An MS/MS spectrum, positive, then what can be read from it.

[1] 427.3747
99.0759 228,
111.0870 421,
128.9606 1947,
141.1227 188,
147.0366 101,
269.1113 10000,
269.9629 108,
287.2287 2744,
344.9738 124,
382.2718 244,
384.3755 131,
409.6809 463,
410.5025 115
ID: Composition C26H51O4+; not identified further. A better scan would help confirm this. Much of the strong signal is not assigned to this ion. It comes off at 1.5 min.

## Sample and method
Source: Mus musculus
Preparation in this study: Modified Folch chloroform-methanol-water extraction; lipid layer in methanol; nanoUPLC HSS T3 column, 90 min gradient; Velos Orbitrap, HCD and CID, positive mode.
Strain: C57BL/6J
Material: lung
Method: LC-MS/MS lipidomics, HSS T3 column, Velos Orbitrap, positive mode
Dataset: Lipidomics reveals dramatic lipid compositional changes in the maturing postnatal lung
Tags: lipidomics, metabolomics, lung, development, proteomics
